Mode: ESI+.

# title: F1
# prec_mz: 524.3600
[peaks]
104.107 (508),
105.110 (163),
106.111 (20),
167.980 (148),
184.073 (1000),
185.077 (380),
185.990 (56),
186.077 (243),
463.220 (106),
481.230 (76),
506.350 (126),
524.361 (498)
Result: The ion is C26H53NO7P+. Class: Glycerophospholipids. What was isolated is the M+2 isotope of that ion. Confidence 0.91. RT = 1243 s

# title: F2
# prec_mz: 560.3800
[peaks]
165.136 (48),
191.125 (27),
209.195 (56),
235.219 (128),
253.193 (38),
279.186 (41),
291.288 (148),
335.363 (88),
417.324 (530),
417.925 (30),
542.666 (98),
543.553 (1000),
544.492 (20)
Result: Best ion formula, uncertain: C29H54NO9+. A better scan would help confirm this. Some main peaks are unassigned, so the spectrum may be mixed. RT = 1175 s

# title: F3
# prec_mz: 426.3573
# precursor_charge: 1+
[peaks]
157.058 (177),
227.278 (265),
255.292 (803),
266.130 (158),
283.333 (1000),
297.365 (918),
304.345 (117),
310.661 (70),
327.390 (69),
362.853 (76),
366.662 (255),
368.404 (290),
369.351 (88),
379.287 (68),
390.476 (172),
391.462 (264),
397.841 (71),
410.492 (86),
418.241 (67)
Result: The ion is C25H48NO4+. A better scan would help confirm this. Some main peaks are unassigned, so the spectrum may be mixed. RT = 1241 s

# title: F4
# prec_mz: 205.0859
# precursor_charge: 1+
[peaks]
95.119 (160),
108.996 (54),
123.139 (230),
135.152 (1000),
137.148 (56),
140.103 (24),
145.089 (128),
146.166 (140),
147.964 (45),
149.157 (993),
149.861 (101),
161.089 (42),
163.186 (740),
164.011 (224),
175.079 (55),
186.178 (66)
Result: The ion is C12H13O3+. A better scan would help confirm this. Some main peaks are unassigned, so the spectrum may be mixed. RT = 1198 s

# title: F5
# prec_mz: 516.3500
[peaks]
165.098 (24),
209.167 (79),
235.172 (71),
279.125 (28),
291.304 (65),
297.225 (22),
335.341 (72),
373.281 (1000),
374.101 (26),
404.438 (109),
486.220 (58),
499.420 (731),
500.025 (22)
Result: The ion is C27H50NO8+. A better scan would help confirm this. Confidence 0.94. RT = 1202 s.
Peaks: 291.304 = C21H39+

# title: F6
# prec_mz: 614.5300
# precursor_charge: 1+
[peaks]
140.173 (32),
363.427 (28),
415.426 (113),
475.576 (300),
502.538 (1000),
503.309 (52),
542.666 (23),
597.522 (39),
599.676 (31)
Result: Likely inorganic or metal-containing ion. A better scan would help confirm this. Confidence 0.77. RT = 1226 s

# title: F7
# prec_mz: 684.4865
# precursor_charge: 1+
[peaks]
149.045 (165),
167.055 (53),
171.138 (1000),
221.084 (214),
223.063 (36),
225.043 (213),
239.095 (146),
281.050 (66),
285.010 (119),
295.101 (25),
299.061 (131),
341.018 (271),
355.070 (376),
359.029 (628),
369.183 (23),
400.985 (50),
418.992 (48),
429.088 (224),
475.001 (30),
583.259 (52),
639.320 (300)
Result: Likely siloxane background ion. Confidence 0.95. RT = 1167 s

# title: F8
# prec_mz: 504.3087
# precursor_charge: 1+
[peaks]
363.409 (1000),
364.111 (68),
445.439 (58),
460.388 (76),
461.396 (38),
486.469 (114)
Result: The ion is C25H47NO7P+. A better scan would help confirm this. Some main peaks are unassigned, so the spectrum may be mixed. RT = 1235 s

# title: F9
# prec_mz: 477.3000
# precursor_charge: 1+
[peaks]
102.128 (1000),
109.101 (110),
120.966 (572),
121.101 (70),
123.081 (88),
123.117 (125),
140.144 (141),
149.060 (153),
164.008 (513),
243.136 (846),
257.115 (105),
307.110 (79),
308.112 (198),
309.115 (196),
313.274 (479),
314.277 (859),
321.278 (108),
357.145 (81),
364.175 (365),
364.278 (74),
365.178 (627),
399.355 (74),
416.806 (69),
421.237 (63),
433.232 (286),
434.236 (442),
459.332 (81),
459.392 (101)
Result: Low-mass fragments fit 140.144 C9H18N+, 123.117 C9H15+, 121.101 C9H13+, 109.101 C8H13+, 102.128 C6H16N+. RT = 1170 s

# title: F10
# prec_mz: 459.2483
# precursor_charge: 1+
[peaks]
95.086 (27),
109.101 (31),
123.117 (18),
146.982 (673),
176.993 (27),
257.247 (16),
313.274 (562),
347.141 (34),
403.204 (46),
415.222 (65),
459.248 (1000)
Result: Tentatively C=COP(=O)(O)OCC(O)COC(=O)CCCCCCCCCCCCCCC or a related isomer (C21H41O7P, [M+Na]+). Class: Glycerophospholipids. Confidence 0.51. RT = 1193 s.
Possible structures for C21H41O7P [M+Na]+ (probability): C=COP(=O)(O)OCC(O)COC(=O)CCCCCCCCCCCCCCC: 25%; CCCCCCCCCCCCCCCC(=O)OCC(O)COP1(=O)OCCO1 (in silico): 10%; other: 65%
Peaks: 459.248 = C21H41NaO7P+ precursor; 313.274 = C19H37O3+; 146.982 = C2H5NaO4P+; 109.101 = C8H13+; 95.086 = C7H11+

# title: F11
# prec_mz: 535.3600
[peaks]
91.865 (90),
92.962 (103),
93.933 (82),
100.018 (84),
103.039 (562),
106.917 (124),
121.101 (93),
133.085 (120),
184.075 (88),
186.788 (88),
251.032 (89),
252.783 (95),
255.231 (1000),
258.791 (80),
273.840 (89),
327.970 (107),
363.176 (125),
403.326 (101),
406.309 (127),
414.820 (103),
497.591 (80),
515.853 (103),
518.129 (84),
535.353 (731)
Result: Low-mass fragments fit 121.101 C9H13+, 103.039 C4H7O3+. RT = 1168 s

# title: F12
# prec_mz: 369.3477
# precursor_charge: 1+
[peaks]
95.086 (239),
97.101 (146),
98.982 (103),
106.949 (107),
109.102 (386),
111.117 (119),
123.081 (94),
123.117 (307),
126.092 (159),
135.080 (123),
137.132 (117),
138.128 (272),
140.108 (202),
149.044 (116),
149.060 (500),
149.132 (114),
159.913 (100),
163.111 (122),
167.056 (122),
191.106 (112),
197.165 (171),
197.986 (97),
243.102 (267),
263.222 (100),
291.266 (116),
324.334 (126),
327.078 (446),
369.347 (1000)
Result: Low-mass fragments fit 140.108 C8H14NO+, 138.128 C9H16N+, 123.117 C9H15+, 111.117 C8H15+, 109.102 C8H13+, 97.101 C7H13+, 95.086 C7H11+. RT = 1180 s

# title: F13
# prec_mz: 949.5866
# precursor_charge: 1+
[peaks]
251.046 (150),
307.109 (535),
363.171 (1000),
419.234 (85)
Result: Best ion formula, uncertain: C56H87O8P2+. Confidence 0.68. RT = 1175 s.
Possible structures for C28H43O4P [2M+H]+ (probability): bis(2,4-ditert-butylphenyl) hydrogen phosphate, CC(C)(C)c1ccc(OP(=O)(O)Oc2ccc(C(C)(C)C)cc2C(C)(C)C)c(C(C)(C)C)c1: 30%; other: 70%

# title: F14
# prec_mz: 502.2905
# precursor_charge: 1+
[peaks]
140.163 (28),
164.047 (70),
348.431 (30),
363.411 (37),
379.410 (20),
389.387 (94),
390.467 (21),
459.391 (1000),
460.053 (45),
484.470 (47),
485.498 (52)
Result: The ion is C23H46NNaO7P+. A better scan would help confirm this. Some main peaks are unassigned, so the spectrum may be mixed. RT = 1245 s

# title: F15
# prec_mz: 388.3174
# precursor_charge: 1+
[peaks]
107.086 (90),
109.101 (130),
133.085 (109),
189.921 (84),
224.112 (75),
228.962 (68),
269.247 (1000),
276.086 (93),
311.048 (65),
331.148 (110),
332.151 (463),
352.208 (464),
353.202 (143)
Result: Low-mass fragments fit 109.101 C8H13+, 107.086 C8H11+. RT = 1168 s

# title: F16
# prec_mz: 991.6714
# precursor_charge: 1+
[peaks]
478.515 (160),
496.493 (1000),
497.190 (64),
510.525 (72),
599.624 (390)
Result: The ion is C48H101N2O14P2+. A better scan would help confirm this. Confidence 0.97. RT = 1191 s.
Peaks: 510.525 = C33H68NO2+

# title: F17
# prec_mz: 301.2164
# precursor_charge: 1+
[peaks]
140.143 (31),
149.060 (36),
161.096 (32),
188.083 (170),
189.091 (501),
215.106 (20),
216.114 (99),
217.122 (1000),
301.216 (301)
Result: C20H29O2+; most likely C20H28O2 as [M+H]+. No structure assigned. Confidence 0.86. RT = 1203 s.
Peaks: 301.216 = C20H29O2+ precursor; 217.122 = C14H17O2+ (loss of C6H12); 189.091 = C12H13O2+; 188.083 = C12H12O2+•

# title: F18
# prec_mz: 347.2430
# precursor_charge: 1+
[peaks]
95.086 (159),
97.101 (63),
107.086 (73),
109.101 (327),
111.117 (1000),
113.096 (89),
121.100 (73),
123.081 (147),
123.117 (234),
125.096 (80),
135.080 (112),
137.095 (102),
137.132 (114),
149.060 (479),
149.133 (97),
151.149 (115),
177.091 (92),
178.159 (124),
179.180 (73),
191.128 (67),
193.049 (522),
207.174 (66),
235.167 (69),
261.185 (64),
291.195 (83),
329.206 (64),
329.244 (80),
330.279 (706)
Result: Low-mass fragments fit 151.149 C11H19+, 149.133 C11H17+, 137.132 C10H17+, 123.117 C9H15+, 111.117 C8H15+, 109.101 C8H13+, 107.086 C8H11+, 97.101 C7H13+, 95.086 C7H11+. RT = 1213 s

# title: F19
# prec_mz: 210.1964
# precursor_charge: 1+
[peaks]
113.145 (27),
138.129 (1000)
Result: Best ion formula, uncertain: C12H24N3+. Confidence 0.62. RT = 1172 s.
Peaks: 138.129 = C9H16N+ (loss of C3H8N2)

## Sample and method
Organism or sample type: Homo sapiens
Acquired on: LTQ Orbitrap Velos
Study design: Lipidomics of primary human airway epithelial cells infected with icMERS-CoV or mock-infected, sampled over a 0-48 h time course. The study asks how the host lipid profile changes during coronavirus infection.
Time: 24 h
Material: primary human airway epithelial cells
Treatment: mock infection
Method: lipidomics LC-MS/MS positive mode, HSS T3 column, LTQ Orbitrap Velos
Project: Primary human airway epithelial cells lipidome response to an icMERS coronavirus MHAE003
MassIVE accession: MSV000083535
